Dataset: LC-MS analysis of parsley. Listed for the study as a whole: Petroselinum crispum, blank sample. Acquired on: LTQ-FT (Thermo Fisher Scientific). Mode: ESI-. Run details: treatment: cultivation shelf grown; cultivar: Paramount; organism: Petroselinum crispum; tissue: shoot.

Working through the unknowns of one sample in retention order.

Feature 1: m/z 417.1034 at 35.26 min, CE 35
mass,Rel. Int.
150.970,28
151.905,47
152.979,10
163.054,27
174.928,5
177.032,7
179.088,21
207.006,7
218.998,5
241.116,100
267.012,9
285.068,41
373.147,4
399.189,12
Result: The ion is C17H21O12-. This scan alone may not settle the call. Much of the strong signal is not assigned to this ion.

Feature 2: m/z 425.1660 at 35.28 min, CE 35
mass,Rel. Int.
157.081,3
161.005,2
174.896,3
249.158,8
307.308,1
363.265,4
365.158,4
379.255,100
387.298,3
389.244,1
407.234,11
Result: Tentative composition C17H29O12-. This scan alone may not settle the call. Much of the strong signal is not assigned to this ion.

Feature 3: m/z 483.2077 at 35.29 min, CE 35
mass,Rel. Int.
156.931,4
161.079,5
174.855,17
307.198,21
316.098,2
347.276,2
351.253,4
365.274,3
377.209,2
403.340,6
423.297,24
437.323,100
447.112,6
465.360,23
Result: The ion is C20H35O13-. This scan alone may not settle the call. Much of the strong signal is not assigned to this ion.

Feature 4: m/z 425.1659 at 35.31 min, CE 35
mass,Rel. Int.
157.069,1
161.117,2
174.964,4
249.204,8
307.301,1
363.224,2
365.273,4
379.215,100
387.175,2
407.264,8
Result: Tentative composition C17H29O12-. This scan alone may not settle the call. Much of the strong signal is not assigned to this ion.

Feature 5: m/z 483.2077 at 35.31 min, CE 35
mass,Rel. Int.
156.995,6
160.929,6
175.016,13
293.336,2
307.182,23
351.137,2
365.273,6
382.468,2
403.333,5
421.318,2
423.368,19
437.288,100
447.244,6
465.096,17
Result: The ion is C20H35O13-. This scan alone may not settle the call. Much of the strong signal is not assigned to this ion.

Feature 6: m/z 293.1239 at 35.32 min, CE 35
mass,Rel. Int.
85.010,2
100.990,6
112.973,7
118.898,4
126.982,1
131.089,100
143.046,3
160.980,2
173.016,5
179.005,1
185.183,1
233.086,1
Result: The ion is C12H21O8-. This scan alone may not settle the call. Much of the strong signal is not assigned to this ion.

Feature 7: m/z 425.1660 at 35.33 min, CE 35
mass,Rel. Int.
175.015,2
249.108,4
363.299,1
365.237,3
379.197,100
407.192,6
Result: Tentative composition C17H29O12-. This scan alone may not settle the call. Much of the strong signal is not assigned to this ion.

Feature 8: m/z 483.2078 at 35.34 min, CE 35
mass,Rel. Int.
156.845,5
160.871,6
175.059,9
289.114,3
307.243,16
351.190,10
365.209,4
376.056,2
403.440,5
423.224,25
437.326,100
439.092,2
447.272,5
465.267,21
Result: The ion is C20H35O13-. This scan alone may not settle the call. Much of the strong signal is not assigned to this ion.

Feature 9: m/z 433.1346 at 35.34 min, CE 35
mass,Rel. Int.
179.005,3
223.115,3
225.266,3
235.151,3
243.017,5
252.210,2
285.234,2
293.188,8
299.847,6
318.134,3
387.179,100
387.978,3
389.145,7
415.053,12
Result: Tentative composition C18H25O12-. This scan alone may not settle the call. Much of the strong signal is not assigned to this ion.

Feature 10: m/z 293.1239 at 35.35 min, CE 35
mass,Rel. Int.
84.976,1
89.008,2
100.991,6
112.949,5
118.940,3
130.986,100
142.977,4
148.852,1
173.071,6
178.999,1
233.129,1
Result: The ion is C12H21O8-. This scan alone may not settle the call. Much of the strong signal is not assigned to this ion.

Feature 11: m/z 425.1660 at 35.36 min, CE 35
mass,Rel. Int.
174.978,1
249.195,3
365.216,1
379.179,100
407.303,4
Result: Tentative composition C17H29O12-. This ion alone may not settle the call. Much of the strong signal is not assigned to this ion.

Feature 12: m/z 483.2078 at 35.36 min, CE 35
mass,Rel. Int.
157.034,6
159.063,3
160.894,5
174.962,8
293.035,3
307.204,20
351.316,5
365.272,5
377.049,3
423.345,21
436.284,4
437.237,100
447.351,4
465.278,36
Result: The ion is C20H35O13-. This scan alone may not settle the call. Much of the strong signal is not assigned to this ion.

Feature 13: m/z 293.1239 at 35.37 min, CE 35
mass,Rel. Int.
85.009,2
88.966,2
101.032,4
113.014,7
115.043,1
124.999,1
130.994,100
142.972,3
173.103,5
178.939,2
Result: The ion is C12H21O8-. This scan alone may not settle the call. Much of the strong signal is not assigned to this ion.

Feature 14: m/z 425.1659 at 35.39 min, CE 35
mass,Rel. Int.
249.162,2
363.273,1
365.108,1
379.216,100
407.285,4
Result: Tentative composition C17H29O12-. This ion alone may not settle the call. Much of the strong signal is not assigned to this ion.

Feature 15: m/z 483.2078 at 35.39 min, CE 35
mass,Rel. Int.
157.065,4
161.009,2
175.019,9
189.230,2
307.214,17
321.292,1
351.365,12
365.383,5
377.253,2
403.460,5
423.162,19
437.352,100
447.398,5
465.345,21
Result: The ion is C20H35O13-. This scan alone may not settle the call. Much of the strong signal is not assigned to this ion.

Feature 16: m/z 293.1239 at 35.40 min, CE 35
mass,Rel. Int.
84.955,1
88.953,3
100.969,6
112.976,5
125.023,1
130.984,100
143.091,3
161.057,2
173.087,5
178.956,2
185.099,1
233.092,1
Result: The ion is C12H21O8-. This scan alone may not settle the call. Much of the strong signal is not assigned to this ion.

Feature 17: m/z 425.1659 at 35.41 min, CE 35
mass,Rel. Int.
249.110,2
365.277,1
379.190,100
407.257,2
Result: Tentative composition C17H29O12-. This ion alone may not settle the call. Much of the strong signal is not assigned to this ion.

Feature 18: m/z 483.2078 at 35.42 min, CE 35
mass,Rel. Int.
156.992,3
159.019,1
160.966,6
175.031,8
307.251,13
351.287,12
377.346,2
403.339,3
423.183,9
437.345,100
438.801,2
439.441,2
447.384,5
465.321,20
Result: The ion is C20H35O13-. This scan alone may not settle the call. Much of the strong signal is not assigned to this ion.

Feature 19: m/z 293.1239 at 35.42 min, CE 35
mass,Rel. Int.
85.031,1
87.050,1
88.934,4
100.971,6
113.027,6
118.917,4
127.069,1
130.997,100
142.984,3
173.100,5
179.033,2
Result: The ion is C12H21O8-. This scan alone may not settle the call. Much of the strong signal is not assigned to this ion.

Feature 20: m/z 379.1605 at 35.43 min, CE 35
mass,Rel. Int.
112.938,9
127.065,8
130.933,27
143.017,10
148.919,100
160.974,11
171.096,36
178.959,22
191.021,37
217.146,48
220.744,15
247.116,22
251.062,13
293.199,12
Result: Tentative composition C16H27O10-. Much of the strong signal is not assigned to this ion.

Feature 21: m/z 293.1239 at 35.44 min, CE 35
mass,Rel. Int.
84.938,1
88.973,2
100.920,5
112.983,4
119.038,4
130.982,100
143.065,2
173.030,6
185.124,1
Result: The ion is C12H21O8-. This scan alone may not settle the call. Much of the strong signal is not assigned to this ion.

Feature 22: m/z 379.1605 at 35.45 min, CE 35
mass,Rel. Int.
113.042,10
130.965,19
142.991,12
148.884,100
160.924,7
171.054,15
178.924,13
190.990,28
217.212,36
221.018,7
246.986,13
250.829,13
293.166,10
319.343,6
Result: Tentative composition C16H27O10-. This ion alone may not settle the call. Much of the strong signal is not assigned to this ion.

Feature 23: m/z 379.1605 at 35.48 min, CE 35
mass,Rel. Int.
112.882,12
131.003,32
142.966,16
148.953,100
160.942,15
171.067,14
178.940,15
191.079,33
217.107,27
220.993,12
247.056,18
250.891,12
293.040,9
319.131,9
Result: Tentative composition C16H27O10-. Much of the strong signal is not assigned to this ion.

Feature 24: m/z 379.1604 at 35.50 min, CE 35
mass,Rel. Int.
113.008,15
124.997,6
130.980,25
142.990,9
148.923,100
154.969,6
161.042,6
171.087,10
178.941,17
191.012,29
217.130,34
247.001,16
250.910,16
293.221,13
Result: Tentative composition C16H27O10-. This ion alone may not settle the call. Much of the strong signal is not assigned to this ion.

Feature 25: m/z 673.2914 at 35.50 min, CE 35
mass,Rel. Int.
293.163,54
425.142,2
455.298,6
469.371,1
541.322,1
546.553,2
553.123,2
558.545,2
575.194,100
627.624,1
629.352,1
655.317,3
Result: Tentative formulas, best first: C33H45N4O9S-, score 0.13.

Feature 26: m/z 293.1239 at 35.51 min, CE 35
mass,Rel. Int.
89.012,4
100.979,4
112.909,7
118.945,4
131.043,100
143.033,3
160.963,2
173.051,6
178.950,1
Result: The ion is C12H21O8-. This scan alone may not settle the call. Much of the strong signal is not assigned to this ion.

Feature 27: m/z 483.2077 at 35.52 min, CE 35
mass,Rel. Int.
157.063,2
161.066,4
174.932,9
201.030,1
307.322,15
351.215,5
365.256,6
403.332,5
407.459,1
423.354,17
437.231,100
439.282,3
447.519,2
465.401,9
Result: The ion is C20H35O13-. This scan alone may not settle the call. Much of the strong signal is not assigned to this ion.

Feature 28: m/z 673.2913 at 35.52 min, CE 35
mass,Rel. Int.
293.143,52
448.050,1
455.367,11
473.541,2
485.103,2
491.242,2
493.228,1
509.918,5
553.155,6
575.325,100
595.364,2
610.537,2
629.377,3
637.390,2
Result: Tentative formulas, best first: C33H45N4O9S-, score 0.08.

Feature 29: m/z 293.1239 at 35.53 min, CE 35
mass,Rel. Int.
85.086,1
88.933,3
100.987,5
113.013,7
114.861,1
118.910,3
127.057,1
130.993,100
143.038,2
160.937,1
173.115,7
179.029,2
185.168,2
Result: The ion is C12H21O8-. This scan alone may not settle the call. Much of the strong signal is not assigned to this ion.
